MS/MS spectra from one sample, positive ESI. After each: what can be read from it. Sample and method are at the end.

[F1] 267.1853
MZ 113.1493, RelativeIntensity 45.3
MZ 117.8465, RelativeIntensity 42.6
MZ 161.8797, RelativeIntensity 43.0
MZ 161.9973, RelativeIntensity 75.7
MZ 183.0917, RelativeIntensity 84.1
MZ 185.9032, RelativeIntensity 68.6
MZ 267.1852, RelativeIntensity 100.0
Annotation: Tentative composition C18H23N2+. A better scan would help confirm this. Some main peaks are unassigned, so the spectrum may be mixed. The spectrum may be mixed. Eluted at 1596 s. CE 30.

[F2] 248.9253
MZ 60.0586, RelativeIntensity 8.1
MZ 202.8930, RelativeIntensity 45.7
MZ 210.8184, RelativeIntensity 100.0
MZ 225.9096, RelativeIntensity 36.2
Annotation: Likely inorganic or metal-containing ion. Eluted at 1596 s. CE 30.

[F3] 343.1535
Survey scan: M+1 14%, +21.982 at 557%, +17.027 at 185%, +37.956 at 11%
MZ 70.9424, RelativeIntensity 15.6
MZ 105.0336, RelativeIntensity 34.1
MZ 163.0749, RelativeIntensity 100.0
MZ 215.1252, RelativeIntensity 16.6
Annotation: [M+H]+ of C20H22O5; best candidate, uncertain: Di(propylene glycol) dibenzoate, CC(COCC(C)OC(=O)c1ccccc1)OC(=O)c1ccccc1. Class: Benzene and substituted derivatives. Eluted at 1597 s. CE 30.
Candidates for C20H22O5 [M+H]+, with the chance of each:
  Di(propylene glycol) dibenzoate, CC(COCC(C)OC(=O)c1ccccc1)OC(=O)c1ccccc1: 0.60
  2-(2-benzoyloxypropoxy)propyl benzoate, CC(COC(=O)c1ccccc1)OCC(C)OC(=O)c1ccccc1: 0.09
  3-(3-benzoyloxypropoxy)propyl benzoate, O=C(OCCCOCCCOC(=O)c1ccccc1)c1ccccc1: 0.09
  other: 0.22
Annotated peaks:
  163.0749 C10H11O2+
  105.0336 C7H5O+

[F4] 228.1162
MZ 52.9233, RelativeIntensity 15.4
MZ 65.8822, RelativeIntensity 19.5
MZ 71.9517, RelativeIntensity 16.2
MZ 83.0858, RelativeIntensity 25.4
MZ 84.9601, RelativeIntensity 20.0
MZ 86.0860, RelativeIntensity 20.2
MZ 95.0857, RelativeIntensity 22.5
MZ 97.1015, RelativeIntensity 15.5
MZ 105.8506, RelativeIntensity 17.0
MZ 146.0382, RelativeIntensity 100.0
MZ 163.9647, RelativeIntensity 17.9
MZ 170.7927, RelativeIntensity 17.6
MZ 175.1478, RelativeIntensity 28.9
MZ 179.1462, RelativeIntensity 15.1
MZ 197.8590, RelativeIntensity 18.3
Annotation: By mass alone: 97.1015 C7H13+, 95.0857 C7H11+, 83.0858 C6H11+. Candidate ion formulas, none certain: C10H18N3OS+ (score 0.10, explains 33%). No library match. The spectrum may be mixed. Eluted at 1597 s. CE 30.

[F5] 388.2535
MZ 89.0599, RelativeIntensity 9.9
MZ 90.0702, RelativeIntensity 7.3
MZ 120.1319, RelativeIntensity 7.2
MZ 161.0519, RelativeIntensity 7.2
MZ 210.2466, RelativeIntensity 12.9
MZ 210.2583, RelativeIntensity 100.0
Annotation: Tentative composition C16H38NO9+. A better scan would help confirm this. Some main peaks are unassigned, so the spectrum may be mixed. The spectrum may be mixed. Eluted at 1597 s. CE 30.

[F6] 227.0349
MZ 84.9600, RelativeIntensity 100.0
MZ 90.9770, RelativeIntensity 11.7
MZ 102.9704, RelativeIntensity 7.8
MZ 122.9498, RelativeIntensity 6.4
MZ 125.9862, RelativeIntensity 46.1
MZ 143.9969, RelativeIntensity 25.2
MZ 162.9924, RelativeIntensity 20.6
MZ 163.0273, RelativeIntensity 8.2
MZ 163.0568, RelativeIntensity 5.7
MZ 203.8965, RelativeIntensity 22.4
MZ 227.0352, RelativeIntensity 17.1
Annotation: Likely inorganic or metal-containing ion. The spectrum may be mixed. Eluted at 1598 s. CE 30.

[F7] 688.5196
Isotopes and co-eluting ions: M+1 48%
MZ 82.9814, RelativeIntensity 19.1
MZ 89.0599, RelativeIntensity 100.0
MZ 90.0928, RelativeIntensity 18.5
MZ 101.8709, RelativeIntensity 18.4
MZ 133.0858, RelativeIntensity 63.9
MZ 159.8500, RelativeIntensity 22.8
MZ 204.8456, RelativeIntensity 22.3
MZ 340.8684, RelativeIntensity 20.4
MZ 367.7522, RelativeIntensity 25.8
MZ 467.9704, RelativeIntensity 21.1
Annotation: Tentative composition C34H74NO12+. Eluted at 1598 s. CE 30.

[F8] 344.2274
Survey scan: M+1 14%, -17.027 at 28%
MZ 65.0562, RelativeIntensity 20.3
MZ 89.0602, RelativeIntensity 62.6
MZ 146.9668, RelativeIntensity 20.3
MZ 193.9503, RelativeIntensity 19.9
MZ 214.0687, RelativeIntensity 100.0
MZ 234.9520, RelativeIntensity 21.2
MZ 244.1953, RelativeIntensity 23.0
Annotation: [M+NH4]+ of C14H30O8; best candidate, uncertain: heptaethylene glycol, OCCOCCOCCOCCOCCOCCOCCO. Eluted at 1598 s. CE 30.
Candidates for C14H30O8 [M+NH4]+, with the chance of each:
  heptaethylene glycol, OCCOCCOCCOCCOCCOCCOCCO: 0.64
  other: 0.36
Annotated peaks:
  89.0602 C4H9O2+

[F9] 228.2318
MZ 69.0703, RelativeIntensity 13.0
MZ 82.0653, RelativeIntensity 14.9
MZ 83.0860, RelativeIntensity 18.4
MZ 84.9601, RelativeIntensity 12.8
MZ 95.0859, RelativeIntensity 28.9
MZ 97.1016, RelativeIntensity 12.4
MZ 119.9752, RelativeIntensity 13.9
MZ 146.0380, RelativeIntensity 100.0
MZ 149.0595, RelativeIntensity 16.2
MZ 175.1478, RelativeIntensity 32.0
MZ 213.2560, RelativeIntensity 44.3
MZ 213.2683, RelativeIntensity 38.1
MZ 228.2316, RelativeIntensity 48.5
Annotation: Tentative composition C14H30NO+. This spectrum alone may not be enough to confirm it. Some main peaks are unassigned, so the spectrum may be mixed. The spectrum may be mixed. Eluted at 1598 s. CE 30.

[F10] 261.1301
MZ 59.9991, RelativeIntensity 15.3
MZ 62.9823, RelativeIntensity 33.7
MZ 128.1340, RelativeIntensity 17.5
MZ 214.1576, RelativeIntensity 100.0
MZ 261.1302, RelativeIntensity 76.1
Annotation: Tentative composition C10H22NaO6+. Another ion of the same compound would help confirm this. The spectrum may be mixed. Eluted at 1598 s. CE 30.

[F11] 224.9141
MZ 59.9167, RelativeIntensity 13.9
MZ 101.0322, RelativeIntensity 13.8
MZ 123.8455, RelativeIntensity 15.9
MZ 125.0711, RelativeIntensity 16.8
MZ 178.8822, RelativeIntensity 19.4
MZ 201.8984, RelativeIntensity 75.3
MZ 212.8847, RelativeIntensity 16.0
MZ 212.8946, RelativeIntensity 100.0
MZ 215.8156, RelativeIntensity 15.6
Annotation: Likely inorganic or metal-containing ion. The spectrum may be mixed. Eluted at 1598 s. CE 30.

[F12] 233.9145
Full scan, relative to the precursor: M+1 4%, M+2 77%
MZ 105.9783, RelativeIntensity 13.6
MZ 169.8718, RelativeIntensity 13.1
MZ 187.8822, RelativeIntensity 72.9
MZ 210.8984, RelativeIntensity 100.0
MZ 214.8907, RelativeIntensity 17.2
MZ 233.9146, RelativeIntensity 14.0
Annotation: Likely inorganic or metal-containing ion. Eluted at 1599 s. CE 30.

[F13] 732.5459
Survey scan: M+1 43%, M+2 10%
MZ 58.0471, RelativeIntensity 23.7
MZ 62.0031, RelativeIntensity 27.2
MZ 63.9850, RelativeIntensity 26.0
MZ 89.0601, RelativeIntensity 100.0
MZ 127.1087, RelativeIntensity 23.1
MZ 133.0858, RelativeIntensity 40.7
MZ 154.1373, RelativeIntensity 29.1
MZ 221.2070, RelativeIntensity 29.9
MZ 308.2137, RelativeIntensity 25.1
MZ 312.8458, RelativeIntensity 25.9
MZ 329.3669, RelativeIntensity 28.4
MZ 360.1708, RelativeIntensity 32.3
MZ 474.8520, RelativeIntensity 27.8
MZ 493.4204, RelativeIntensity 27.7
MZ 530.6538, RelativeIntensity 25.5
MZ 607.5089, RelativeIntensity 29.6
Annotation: Tentative composition C36H78NO13+. Eluted at 1599 s. CE 30.

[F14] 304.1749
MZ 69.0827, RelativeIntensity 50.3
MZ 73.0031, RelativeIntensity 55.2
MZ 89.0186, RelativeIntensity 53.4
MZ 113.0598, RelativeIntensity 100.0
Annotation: [M+NH4]+ of C14H22O6; best candidate, uncertain: C=C(C)C(=O)OCCOCCOCCOC(=O)C(=C)C. Some main peaks are unassigned, so the spectrum may be mixed. The spectrum may be mixed. Eluted at 1599 s. CE 30.

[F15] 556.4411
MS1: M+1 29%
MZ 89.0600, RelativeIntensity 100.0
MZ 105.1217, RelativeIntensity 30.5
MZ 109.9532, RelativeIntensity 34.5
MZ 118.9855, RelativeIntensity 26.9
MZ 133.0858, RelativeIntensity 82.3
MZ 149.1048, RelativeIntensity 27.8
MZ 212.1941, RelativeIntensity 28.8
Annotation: Tentative composition C28H62NO9+. Class: Organooxygen compounds. Eluted at 1600 s. CE 30.
Annotated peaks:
  133.0858 C6H13O3+
  89.0600 C4H9O2+

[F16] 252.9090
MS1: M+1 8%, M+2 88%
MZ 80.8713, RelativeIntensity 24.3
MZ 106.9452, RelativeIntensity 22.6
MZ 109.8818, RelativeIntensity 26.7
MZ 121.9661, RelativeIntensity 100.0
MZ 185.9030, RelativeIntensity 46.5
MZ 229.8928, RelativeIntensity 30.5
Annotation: Likely inorganic or metal-containing ion. Eluted at 1600 s. CE 30.

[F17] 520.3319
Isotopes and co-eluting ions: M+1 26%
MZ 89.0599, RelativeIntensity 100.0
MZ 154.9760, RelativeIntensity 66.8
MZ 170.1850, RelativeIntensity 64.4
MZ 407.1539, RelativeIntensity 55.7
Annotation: [M+NH4]+ of C22H46O12; best candidate, uncertain: undecaethylene glycol, OCCOCCOCCOCCOCCOCCOCCOCCOCCOCCOCCO. Some main peaks are unassigned, so the spectrum may be mixed. Eluted at 1600 s. CE 30.

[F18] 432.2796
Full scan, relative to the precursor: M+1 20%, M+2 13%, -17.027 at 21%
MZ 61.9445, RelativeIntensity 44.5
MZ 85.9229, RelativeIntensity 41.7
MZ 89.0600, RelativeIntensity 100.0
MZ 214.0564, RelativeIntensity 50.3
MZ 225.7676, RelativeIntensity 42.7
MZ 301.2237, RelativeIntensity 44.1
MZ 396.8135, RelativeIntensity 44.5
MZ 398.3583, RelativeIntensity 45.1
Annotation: Tentative composition C18H42NO10+. A better scan would help confirm this. Some main peaks are unassigned, so the spectrum may be mixed. Eluted at 1601 s. CE 30.

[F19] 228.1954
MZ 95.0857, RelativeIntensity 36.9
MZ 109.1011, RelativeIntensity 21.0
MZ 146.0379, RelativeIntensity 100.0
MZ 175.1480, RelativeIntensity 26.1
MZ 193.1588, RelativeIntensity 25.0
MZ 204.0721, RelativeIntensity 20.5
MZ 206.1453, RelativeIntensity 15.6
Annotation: The ion is C13H26NO2+. The spectrum may be mixed. Eluted at 1602 s. CE 30.

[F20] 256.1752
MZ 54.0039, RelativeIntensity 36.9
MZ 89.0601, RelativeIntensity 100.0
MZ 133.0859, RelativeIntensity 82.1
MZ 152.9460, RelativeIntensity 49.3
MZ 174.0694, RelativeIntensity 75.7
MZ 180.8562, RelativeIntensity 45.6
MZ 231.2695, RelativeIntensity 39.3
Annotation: [M+NH4]+ of C10H22O6; best candidate, uncertain: pentaethylene glycol, OCCOCCOCCOCCOCCO. The spectrum may be mixed. Eluted at 1602 s. CE 30.

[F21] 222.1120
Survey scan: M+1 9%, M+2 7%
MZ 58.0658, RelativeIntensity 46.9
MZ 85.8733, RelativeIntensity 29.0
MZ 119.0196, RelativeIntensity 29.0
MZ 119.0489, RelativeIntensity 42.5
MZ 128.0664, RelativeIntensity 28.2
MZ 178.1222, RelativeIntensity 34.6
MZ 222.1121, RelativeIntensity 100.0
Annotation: Tentative composition C12H16NO3+. A better scan would help confirm this. Eluted at 1603 s. CE 30.
Annotated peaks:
  222.1121 precursor
  178.1222 C11H16NO+ (loss of CO2)
  119.0489 C8H7O+
  58.0658 C3H8N+

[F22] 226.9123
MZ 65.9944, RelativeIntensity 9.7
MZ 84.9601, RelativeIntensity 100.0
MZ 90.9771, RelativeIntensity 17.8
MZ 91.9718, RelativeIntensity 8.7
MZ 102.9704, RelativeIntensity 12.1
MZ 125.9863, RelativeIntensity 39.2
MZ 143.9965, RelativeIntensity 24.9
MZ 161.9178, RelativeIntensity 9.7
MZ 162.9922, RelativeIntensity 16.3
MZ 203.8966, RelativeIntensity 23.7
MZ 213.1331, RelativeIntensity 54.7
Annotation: Likely inorganic or metal-containing ion. The spectrum may be mixed. Eluted at 1603 s. CE 30.

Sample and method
Mass spectrometer: Thermo Q Exactive HF-X Orbitrap
Study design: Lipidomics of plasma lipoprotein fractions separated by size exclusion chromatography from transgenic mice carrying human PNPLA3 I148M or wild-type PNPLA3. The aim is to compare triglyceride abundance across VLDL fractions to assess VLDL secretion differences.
Run type: pooled QC
Method: reversed phase C30, polarity switching
Sample: material: Blood (plasma); sample source: Plasma VLDL Fraction; sec fraction: QC Pool
Title: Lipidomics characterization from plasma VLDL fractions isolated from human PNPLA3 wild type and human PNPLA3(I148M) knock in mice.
